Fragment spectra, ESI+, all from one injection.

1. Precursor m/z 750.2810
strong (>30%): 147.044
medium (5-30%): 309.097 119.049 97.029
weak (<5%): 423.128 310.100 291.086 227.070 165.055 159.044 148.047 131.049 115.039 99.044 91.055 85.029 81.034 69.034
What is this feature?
C32H48NO19+; most likely C32H44O19 as [M+NH4]+. No structure assigned. Estimated probability 0.86. Energy setting: 27.5.
Fragment ions: 309.097 = C15H17O7+ | 147.044 = C9H7O2+ | 119.049 = C8H7O+ | 115.039 = C5H7O3+ | 97.029 = C5H5O2+ | 69.034 = C4H5O+

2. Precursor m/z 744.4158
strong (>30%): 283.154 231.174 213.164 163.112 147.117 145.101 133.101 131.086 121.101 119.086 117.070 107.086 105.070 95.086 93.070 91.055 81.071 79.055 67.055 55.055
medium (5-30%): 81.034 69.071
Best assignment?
Formula candidates: C37H62NO14+, score 0.39. Fragments with one fitting formula: 163.112 C11H15O+, 147.117 C11H15+, 145.101 C11H13+, 133.101 C10H13+, 131.086 C10H11+, 121.101 C9H13+, 119.086 C9H11+, 117.070 C9H9+, 107.086 C8H11+, 105.070 C8H9+, 95.086 C7H11+, 93.070 C7H9+, 91.055 C7H7+, 81.071 C6H9+, 81.034 C5H5O+, 79.055 C6H7+. Energy setting: 27.5.

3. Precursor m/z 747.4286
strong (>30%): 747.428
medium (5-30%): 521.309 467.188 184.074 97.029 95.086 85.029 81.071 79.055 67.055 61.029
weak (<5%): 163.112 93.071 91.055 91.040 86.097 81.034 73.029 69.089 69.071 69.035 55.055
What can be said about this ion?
Fragments with one fitting formula: 163.112 C11H15O+, 97.029 C5H5O2+, 95.086 C7H11+, 93.071 C7H9+, 91.055 C7H7+, 91.040 C3H7O3+, 85.029 C4H5O2+, 81.071 C6H9+, 81.034 C5H5O+, 79.055 C6H7+, 73.029 C3H5O2+. Energy setting: 27.5.

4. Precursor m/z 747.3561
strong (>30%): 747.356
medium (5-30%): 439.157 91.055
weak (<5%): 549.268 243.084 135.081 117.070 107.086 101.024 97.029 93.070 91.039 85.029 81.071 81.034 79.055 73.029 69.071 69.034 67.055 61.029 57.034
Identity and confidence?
Fragments with one fitting formula: 135.081 C9H11O+, 117.070 C9H9+, 107.086 C8H11+, 101.024 C4H5O3+, 97.029 C5H5O2+, 93.070 C7H9+, 91.055 C7H7+, 91.039 C3H7O3+, 85.029 C4H5O2+, 81.071 C6H9+, 79.055 C6H7+, 73.029 C3H5O2+. Energy setting: 27.5.

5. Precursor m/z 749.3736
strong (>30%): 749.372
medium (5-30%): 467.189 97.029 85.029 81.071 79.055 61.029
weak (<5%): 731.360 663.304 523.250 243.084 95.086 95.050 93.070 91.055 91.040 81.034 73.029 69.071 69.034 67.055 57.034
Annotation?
Fragments with one fitting formula: 97.029 C5H5O2+, 95.086 C7H11+, 95.050 C6H7O+, 93.070 C7H9+, 91.055 C7H7+, 91.040 C3H7O3+, 85.029 C4H5O2+, 81.071 C6H9+, 81.034 C5H5O+, 79.055 C6H7+, 73.029 C3H5O2+, 69.034 C4H5O+. Energy setting: 27.5.

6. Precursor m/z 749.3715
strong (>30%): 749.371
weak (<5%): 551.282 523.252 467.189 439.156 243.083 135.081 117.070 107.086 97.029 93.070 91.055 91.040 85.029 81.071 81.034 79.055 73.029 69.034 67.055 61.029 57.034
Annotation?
Fragments with one fitting formula: 135.081 C9H11O+, 117.070 C9H9+, 107.086 C8H11+, 97.029 C5H5O2+, 93.070 C7H9+, 91.055 C7H7+, 91.040 C3H7O3+, 85.029 C4H5O2+, 81.034 C5H5O+, 79.055 C6H7+, 73.029 C3H5O2+. Energy setting: 27.5.

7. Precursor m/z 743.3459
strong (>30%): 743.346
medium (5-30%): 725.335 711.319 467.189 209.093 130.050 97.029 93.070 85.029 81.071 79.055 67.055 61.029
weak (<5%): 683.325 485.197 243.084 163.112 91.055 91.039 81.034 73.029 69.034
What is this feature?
Best ion formula, uncertain: C34H56NaO16+. Estimated probability 0.66. Energy setting: 27.5.
Fragment ions: 743.346 = C34H56NaO16+ (precursor) | 725.335 = C34H54NaO15+ (H2O lost) | 683.325 = C32H52NaO14+ (C2H4O2 lost) | 467.189 = C21H32NaO10+ | 163.112 = C11H15O+ | 97.029 = C5H5O2+ | 93.070 = C7H9+ | 91.055 = C7H7+ | 91.039 = C3H7O3+ | 85.029 = C4H5O2+ | 81.071 = C6H9+ | 81.034 = C5H5O+ | 79.055 = C6H7+ | 73.029 = C3H5O2+ | 69.034 = C4H5O+ | 67.055 = C5H7+ | 61.029 = C2H5O2+

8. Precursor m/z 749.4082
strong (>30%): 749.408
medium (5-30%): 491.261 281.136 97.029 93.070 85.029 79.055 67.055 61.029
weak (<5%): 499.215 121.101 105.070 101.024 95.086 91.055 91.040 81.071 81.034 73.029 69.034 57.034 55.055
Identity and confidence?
Best ion formula, uncertain: C38H62NaO13+. Estimated probability 0.63. Energy setting: 27.5.
Fragment ions: 749.408 = C38H62NaO13+ (precursor) | 499.215 = C22H36NaO11+ | 491.261 = C25H40NaO8+ | 281.136 = C13H22NaO5+ | 121.101 = C9H13+ | 105.070 = C8H9+ | 101.024 = C4H5O3+ | 97.029 = C5H5O2+ | 95.086 = C7H11+ | 93.070 = C7H9+ | 91.055 = C7H7+ | 91.040 = C3H7O3+ | 85.029 = C4H5O2+ | 81.071 = C6H9+ | 81.034 = C5H5O+ | 79.055 = C6H7+ | 73.029 = C3H5O2+ | 69.034 = C4H5O+ | 67.055 = C5H7+ | 61.029 = C2H5O2+ | 57.034 = C3H5O+ | 55.055 = C4H7+

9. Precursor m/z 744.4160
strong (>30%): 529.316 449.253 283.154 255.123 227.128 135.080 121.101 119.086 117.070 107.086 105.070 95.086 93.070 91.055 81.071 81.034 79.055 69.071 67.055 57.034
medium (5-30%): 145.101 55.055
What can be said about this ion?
Fragments with one fitting formula: 145.101 C11H13+, 135.080 C9H11O+, 121.101 C9H13+, 119.086 C9H11+, 117.070 C9H9+, 107.086 C8H11+, 105.070 C8H9+, 95.086 C7H11+, 93.070 C7H9+, 91.055 C7H7+, 81.071 C6H9+, 81.034 C5H5O+, 79.055 C6H7+. Energy setting: 27.5.

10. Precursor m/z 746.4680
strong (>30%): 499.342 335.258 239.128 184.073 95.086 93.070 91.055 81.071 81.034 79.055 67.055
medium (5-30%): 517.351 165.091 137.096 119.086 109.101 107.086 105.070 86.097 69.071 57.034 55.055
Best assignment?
Fragments with one fitting formula: 137.096 C9H13O+, 119.086 C9H11+, 109.101 C8H13+, 107.086 C8H11+, 105.070 C8H9+, 95.086 C7H11+, 93.070 C7H9+, 91.055 C7H7+, 86.097 C5H12N+, 81.071 C6H9+, 81.034 C5H5O+, 79.055 C6H7+. Energy setting: 27.5.

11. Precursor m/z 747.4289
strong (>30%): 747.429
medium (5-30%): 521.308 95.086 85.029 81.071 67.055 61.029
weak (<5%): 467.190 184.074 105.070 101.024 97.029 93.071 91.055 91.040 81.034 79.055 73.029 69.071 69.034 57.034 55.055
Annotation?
Fragments with one fitting formula: 105.070 C8H9+, 101.024 C4H5O3+, 97.029 C5H5O2+, 95.086 C7H11+, 93.071 C7H9+, 91.055 C7H7+, 91.040 C3H7O3+, 85.029 C4H5O2+, 81.071 C6H9+, 79.055 C6H7+, 73.029 C3H5O2+. Energy setting: 27.5.

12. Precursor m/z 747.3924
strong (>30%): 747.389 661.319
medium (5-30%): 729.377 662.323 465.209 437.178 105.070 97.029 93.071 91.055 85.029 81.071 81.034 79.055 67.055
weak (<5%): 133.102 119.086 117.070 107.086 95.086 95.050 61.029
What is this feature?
Fragments with one fitting formula: 105.070 C8H9+, 97.029 C5H5O2+, 93.071 C7H9+, 91.055 C7H7+, 85.029 C4H5O2+, 81.071 C6H9+, 81.034 C5H5O+, 79.055 C6H7+. Energy setting: 27.5.

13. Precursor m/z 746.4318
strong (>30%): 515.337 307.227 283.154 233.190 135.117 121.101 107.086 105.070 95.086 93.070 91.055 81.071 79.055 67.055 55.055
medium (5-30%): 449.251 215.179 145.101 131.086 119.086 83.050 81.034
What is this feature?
Fragments with one fitting formula: 145.101 C11H13+, 135.117 C10H15+, 131.086 C10H11+, 121.101 C9H13+, 119.086 C9H11+, 107.086 C8H11+, 105.070 C8H9+, 95.086 C7H11+, 93.070 C7H9+, 91.055 C7H7+, 83.050 C5H7O+, 81.071 C6H9+, 81.034 C5H5O+, 79.055 C6H7+. Energy setting: 27.5.

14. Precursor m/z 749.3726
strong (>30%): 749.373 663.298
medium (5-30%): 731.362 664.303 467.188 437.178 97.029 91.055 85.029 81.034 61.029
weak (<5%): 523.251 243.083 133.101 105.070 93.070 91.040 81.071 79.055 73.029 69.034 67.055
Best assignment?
Formula candidates: C37H58NaO14+, score 0.21. Fragments with one fitting formula: 97.029 C5H5O2+, 91.055 C7H7+, 85.029 C4H5O2+, 81.034 C5H5O+. Energy setting: 27.5.

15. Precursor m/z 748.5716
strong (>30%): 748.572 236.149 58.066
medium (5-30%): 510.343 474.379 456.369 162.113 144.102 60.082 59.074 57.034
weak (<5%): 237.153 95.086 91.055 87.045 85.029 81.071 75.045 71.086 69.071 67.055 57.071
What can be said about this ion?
Fragments with one fitting formula: 162.113 C7H16NO3+, 144.102 C7H14NO2+. Energy setting: 27.5.

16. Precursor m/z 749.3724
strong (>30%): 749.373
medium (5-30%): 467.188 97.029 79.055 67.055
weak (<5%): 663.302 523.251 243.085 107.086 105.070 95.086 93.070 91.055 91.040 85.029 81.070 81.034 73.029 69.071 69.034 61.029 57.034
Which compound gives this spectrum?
Fragments with one fitting formula: 107.086 C8H11+, 105.070 C8H9+, 97.029 C5H5O2+, 95.086 C7H11+, 93.070 C7H9+, 91.055 C7H7+, 91.040 C3H7O3+, 85.029 C4H5O2+, 81.070 C6H9+, 81.034 C5H5O+, 79.055 C6H7+. Energy setting: 27.5.

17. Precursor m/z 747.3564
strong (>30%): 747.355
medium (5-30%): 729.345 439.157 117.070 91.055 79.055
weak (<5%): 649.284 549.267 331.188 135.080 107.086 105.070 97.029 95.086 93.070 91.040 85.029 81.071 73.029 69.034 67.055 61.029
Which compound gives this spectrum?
Formula candidates: C37H56NaO14+, score 0.35; C34H55N2O16+, score 0.11. Fragments with one fitting formula: 135.080 C9H11O+, 117.070 C9H9+, 107.086 C8H11+, 105.070 C8H9+, 97.029 C5H5O2+, 95.086 C7H11+, 93.070 C7H9+, 91.055 C7H7+, 91.040 C3H7O3+, 85.029 C4H5O2+, 81.071 C6H9+, 79.055 C6H7+, 69.034 C4H5O+. Energy setting: 27.5.

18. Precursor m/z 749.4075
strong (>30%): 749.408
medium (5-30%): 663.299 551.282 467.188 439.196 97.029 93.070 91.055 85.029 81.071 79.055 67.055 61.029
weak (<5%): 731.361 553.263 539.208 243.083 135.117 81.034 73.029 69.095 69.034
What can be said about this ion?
Best ion formula, uncertain: C38H62NaO13+. Estimated probability 0.63. Energy setting: 27.5.
Fragment ions: 749.408 = C38H62NaO13+ (precursor) | 663.299 = C32H48NaO13+ (C6H14 lost) | 553.263 = C26H42NaO11+ | 439.196 = C20H32NaO9+ | 135.117 = C10H15+ | 97.029 = C5H5O2+ | 93.070 = C7H9+ | 91.055 = C7H7+ | 85.029 = C4H5O2+ | 81.071 = C6H9+ | 81.034 = C5H5O+ | 79.055 = C6H7+ | 73.029 = C3H5O2+ | 69.034 = C4H5O+ | 67.055 = C5H7+ | 61.029 = C2H5O2+

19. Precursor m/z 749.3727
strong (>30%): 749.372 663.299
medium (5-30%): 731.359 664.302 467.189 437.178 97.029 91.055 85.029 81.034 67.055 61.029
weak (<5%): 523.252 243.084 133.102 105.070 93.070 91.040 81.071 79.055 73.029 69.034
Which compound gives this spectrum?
Formula candidates: C37H58NaO14+, score 0.39. Fragments with one fitting formula: 97.029 C5H5O2+, 91.055 C7H7+, 85.029 C4H5O2+, 81.034 C5H5O+. Energy setting: 27.5.

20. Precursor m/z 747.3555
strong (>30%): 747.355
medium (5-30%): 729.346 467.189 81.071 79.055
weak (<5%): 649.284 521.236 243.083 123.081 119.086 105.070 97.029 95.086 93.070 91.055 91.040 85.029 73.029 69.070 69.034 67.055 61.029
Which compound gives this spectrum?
Formula candidates: C43H52FO10+, score 0.51; C34H55N2O16+, score 0.35; C37H56NaO14+, score 0.13. Top candidate: [M+H]+ of C43H51FO10. Assuming C43H52FO10+: assigned ions: 729.346 C43H50FO9+, 649.284 C37H42FO9+, 521.236 C31H34FO6+, 467.189 C27H28FO6+, 243.083 C15H12FO2+, 105.070 C8H9+, 97.029 C5H5O2+, 95.086 C7H11+, 91.040 C3H7O3+, 85.029 C4H5O2+, 81.071 C6H9+, 73.029 C3H5O2+, 69.070 C5H9+, 69.034 C4H5O+, 67.055 C5H7+, 61.029 C2H5O2+. Precursor loses H2O to 729.346. Energy setting: 27.5.

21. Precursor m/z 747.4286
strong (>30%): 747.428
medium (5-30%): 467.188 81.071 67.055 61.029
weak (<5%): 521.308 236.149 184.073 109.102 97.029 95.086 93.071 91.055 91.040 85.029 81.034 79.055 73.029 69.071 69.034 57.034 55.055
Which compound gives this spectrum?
Fragments with one fitting formula: 109.102 C8H13+, 97.029 C5H5O2+, 95.086 C7H11+, 93.071 C7H9+, 91.055 C7H7+, 91.040 C3H7O3+, 85.029 C4H5O2+, 81.071 C6H9+, 81.034 C5H5O+, 79.055 C6H7+, 67.055 C5H7+. Energy setting: 27.5.

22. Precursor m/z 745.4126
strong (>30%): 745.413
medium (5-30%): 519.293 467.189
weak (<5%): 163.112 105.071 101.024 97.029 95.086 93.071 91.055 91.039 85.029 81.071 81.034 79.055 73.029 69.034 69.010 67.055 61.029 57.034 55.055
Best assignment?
Formula candidates: C34H66O15P+, score 0.14. Fragments with one fitting formula: 105.071 C8H9+, 101.024 C4H5O3+, 97.029 C5H5O2+, 95.086 C7H11+, 93.071 C7H9+, 91.055 C7H7+, 91.039 C3H7O3+, 85.029 C4H5O2+, 81.071 C6H9+, 81.034 C5H5O+, 79.055 C6H7+. Energy setting: 27.5.

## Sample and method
Organism listed for the study: Lygodium japonicum
Mass spectrometer: Q Exactive
Dataset: Reference metabolome of Lygodium japonicum, several tissues, redundant spectra removed
